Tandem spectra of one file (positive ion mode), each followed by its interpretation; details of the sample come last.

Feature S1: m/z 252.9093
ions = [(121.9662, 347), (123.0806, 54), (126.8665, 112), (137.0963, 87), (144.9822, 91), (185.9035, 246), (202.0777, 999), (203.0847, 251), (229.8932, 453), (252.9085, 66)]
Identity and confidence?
No confident match or formula. Retention 14.8 min.

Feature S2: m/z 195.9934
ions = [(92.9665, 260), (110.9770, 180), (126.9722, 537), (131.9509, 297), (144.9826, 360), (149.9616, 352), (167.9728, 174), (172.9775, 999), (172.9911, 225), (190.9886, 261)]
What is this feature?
Likely inorganic or metal-containing ion. Confidence 0.80. Retention 15.1 min.

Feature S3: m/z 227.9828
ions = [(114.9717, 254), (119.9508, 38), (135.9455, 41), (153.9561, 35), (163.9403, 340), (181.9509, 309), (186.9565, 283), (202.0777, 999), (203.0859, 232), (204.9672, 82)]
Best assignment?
Likely inorganic or metal-containing ion. Confidence 0.80. Retention 15.2 min.

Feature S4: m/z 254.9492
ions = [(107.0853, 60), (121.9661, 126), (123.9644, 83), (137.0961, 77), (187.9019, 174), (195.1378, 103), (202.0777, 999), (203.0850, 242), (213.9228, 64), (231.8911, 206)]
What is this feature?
No annotation. Retention 15.3 min.

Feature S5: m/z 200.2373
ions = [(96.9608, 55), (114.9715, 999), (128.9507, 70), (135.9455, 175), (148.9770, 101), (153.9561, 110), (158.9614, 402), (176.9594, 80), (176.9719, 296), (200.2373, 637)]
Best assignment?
Tentative composition C13H30N+. The call may need more than this one scan. Some main peaks are unassigned, so the spectrum may be mixed. Retention 15.3 min.

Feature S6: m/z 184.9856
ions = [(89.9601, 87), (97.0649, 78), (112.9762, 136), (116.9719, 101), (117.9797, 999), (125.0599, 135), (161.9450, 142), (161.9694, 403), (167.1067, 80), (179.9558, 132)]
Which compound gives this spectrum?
Not annotated. Retention 15.6 min.

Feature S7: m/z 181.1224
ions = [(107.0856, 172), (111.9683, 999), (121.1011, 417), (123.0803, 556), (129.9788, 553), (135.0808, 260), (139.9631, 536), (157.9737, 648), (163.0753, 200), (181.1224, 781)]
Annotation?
Likely formula C11H16O2 ([M+H]+, ion C11H17O2+). Retention 15.6 min.

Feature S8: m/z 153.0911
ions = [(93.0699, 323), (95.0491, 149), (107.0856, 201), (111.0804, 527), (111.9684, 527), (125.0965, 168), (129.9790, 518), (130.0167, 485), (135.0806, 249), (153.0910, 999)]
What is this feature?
The ion is C9H13O2+. Retention 15.7 min.

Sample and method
Instrument: Orbitrap Exploris 480
This injection: method: Pos mode, MS2, Orbitrap Exploris 480, C18; run type: blank
Study: DOM Interlab Ring Trial LCMS - Lab 26
